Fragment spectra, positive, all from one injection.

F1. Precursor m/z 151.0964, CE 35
45.0333 999 C2H5O+
57.0526 305
56.0492 280
61.0104 238
62.0137 140
89.0593 76 C4H9O2+ (C2H6O2 lost)
105.0558 70
134.0345 60
42.0337 57
62.0097 52
103.0579 51
What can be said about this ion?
[M+H]+ of C6H14O4; best candidate, uncertain: Triethylene glycol, OCCOCCOCCO. Class: Organooxygen compounds. Confidence 0.63. The spectrum may be mixed. RT = 7.1 min.
Possible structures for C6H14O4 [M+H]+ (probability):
Triethylene glycol, OCCOCCOCCO 63%
1-[1-(2-hydroxyethoxy)ethoxy]ethanol, CC(O)OC(C)OCCO 5%
1-[1-(1-hydroxyethoxy)ethoxy]ethanol, CC(O)OC(C)OC(C)O 4%
not listed 28%

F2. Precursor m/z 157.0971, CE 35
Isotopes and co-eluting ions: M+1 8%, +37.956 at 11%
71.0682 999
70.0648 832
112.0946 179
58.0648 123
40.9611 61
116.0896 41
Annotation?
The ion is C7H13N2O2+. Much of the strong signal is not assigned to this ion. RT = 7.1 min

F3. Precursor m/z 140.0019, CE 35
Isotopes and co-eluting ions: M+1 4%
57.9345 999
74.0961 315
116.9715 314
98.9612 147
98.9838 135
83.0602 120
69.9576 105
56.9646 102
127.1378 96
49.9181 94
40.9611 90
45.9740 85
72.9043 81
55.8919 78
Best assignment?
Likely inorganic or metal-containing ion. Confidence 0.80. RT = 7.1 min

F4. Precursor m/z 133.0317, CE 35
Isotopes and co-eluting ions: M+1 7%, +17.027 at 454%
61.0104 999 C2H5S+ (C3H4O2 lost)
87.0259 798 C4H7S+ (CH2O2 lost)
45.0333 467 C2H5O+ (C3H4OS lost)
44.9791 394 CHS+ (C4H8O2 lost)
87.0993 159
58.9948 145 C2H3S+ (C3H6O2 lost)
85.0104 130 C4H5S+ (CH4O2 lost)
53.0383 126 C4H5+ (CH4O2S lost)
72.0026 117
133.0316 110 C5H9O2S+ (precursor)
41.0384 97 C3H5+ (C2H4O2S lost)
86.0962 95
46.9949 75 CH3S+ (C4H6O2 lost)
118.8534 71
What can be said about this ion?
Ion formula probably C5H9O2S+. Confidence 0.82. RT = 7.1 min.
Possible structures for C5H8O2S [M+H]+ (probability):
2,4-dimethyl-1,3-oxathiolan-5-one, CC1OC(=O)C(C)S1 13%
THTC, O=C(O)C1CCCS1 4%
not listed 83%

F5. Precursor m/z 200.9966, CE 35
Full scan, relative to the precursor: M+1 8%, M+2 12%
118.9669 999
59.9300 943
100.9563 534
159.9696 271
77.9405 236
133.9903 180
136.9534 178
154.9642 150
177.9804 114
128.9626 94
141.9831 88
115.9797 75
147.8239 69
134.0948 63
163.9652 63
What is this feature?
Likely inorganic or metal-containing ion. Confidence 0.80. RT = 7.1 min

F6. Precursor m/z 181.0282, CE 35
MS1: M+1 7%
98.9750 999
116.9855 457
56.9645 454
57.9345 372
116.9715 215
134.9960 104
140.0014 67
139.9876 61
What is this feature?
Likely inorganic or metal-containing ion. Confidence 0.80. RT = 7.1 min

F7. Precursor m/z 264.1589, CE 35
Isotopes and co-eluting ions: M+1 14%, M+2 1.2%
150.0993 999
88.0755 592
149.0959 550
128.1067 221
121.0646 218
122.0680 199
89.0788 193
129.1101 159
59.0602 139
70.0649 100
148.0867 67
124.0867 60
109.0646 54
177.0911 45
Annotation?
Ion C15H22NO3+, likely [M+H]+ of C15H21NO3; structure open. Much of the strong signal is not assigned to this ion. RT = 7.1 min

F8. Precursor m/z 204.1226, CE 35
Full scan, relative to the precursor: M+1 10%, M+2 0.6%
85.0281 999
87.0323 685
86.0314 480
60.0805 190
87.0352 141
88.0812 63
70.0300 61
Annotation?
The ion is C9H18NO4+. RT = 7.1 min

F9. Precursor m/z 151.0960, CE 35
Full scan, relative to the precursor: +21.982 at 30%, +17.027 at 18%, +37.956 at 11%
45.0333 999 C2H5O+
89.0594 87 C4H9O2+ from *CCOCCO
42.0337 64
What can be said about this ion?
Likely Triethylene glycol, OCCOCCOCCO (C6H14O4, [M+H]+). Confidence 0.77. RT = 7.2 min.
Possible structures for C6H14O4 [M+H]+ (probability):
Triethylene glycol, OCCOCCOCCO 77%
not listed 23%

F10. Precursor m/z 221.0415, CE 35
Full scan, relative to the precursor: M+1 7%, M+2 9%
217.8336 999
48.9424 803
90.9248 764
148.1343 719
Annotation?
Likely inorganic or metal-containing ion. Confidence 0.65. RT = 7.2 min

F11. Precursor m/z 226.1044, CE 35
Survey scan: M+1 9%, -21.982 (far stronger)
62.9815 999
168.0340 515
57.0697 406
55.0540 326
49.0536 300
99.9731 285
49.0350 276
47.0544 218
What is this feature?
The ion is C9H17NNaO4+. Another ion of the same compound would help confirm this. Much of the strong signal is not assigned to this ion. RT = 7.2 min

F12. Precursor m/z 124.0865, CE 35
124.0865 999 C6H10N3+ (precursor)
42.0336 950 C2H4N+ (C4H6N2 lost)
83.0600 423 C4H7N2+ (C2H3N lost)
49.0758 41
47.0505 40
64.9471 39
Identity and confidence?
Ion formula probably C6H10N3+. Confidence 0.62. RT = 7.2 min

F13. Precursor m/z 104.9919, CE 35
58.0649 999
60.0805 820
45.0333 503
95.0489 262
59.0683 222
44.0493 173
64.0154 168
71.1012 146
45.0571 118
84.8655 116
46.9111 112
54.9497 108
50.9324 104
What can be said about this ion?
No confident match or formula. RT = 7.2 min

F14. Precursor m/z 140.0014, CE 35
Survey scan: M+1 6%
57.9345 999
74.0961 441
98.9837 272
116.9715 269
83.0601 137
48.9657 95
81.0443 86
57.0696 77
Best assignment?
Likely inorganic or metal-containing ion. Confidence 0.80. RT = 7.2 min

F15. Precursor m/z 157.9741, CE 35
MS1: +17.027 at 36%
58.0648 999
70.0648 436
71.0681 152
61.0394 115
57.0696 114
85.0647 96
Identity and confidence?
No confident match or formula. RT = 7.2 min

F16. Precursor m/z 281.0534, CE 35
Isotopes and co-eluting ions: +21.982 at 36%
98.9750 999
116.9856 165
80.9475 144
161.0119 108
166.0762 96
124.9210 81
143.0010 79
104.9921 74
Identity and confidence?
Likely inorganic or metal-containing ion. Confidence 0.65. RT = 7.2 min

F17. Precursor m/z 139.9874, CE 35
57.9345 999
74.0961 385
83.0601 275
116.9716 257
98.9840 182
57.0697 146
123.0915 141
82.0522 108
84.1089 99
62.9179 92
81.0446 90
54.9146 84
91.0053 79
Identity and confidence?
Likely inorganic or metal-containing ion. Confidence 0.80. The spectrum may be mixed. RT = 7.2 min

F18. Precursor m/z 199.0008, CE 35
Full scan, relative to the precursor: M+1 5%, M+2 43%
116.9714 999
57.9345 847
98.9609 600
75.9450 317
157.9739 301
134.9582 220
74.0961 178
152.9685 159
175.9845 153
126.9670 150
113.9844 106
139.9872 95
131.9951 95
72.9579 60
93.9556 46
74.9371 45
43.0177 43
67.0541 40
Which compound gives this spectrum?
Likely inorganic or metal-containing ion. Confidence 0.80. RT = 7.2 min

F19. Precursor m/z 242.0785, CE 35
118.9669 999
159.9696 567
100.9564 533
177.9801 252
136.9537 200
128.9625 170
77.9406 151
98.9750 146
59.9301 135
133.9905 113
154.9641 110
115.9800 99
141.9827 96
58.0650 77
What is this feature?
The ion is C9H17KNO4+. Another ion of the same compound would help confirm this. Much of the strong signal is not assigned to this ion. RT = 7.2 min

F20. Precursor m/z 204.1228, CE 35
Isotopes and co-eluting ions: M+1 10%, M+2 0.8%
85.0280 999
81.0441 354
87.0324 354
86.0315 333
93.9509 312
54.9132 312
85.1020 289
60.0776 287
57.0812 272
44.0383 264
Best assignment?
[M]+ of C9H18NO4; best candidate, uncertain: Acetylcarnitine, CC(=O)OC(CC(=O)O)C[N+](C)(C)C. Much of the strong signal is not assigned to this ion. RT = 7.2 min

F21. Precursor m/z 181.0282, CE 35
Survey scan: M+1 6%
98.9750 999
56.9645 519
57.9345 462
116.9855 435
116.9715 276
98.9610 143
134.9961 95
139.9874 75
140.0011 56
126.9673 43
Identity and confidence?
Likely inorganic or metal-containing ion. Confidence 0.80. RT = 7.2 min

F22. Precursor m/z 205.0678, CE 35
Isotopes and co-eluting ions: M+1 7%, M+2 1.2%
85.0281 999 C4H5O2+
86.0314 704
205.0677 338 C6H14NaO6+ (precursor)
60.0805 144
61.0839 53
Identity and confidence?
Likely Mannitol, OCC(O)C(O)C(O)C(O)CO or a close isomer (C6H14O6, [M+Na]+). Confidence 0.82. RT = 7.2 min.
Possible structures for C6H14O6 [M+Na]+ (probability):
Mannitol, OCC(O)C(O)C(O)C(O)CO 82%
not listed 18%

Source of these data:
Species: Homo sapiens
Acquired on: Thermo Orbitrap Fusion Lumos Tribrid
Sample metadata: material: bone marrow serum; method: HILIC positive; time: day 28 after CAR T infusion; treatment: CD19 CAR T cell therapy; clinical group: leukemia, short-term responder to CD19 CAR T therapy; outcome: Short term responders
Dataset: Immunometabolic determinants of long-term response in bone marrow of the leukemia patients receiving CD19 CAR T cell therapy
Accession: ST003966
